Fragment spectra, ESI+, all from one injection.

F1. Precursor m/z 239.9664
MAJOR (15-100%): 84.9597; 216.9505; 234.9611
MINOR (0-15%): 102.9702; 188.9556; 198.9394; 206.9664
Likely inorganic or metal-containing ion. Observed at 51 s.

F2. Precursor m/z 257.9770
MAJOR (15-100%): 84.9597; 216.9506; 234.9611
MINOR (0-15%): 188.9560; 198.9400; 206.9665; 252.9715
Likely inorganic or metal-containing ion. Observed at 50 s.

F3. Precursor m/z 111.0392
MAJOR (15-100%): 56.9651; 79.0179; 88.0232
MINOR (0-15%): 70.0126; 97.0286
No annotation. Observed at 51 s.

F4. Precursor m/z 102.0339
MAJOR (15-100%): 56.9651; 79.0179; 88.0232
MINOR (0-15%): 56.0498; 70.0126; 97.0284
Not annotated. Observed at 52 s.

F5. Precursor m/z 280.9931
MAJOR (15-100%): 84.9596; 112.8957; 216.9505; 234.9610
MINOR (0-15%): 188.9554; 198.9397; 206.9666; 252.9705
Likely inorganic or metal-containing ion. Observed at 51 s.

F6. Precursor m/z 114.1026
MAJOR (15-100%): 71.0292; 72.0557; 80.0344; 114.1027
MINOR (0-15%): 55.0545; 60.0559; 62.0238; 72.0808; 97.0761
Ion C5H12N3+, likely [M+H]+ of C5H11N3; structure open. Observed at 52 s.

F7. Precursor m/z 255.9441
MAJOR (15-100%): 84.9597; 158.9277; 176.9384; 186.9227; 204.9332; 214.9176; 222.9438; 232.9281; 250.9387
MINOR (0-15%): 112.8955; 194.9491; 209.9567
Likely inorganic or metal-containing ion. Observed at 51 s.

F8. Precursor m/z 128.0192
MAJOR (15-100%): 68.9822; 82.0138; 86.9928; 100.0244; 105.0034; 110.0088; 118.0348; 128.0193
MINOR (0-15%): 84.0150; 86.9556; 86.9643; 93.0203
Reads as magnesium adduct ion (MgC3H6NO3+). Observed at 52 s.

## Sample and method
Source: Arabidopsis thaliana
Instrument: Q Exactive
Genotype: tt4-2 mutant expressing kava SPS1
Dataset: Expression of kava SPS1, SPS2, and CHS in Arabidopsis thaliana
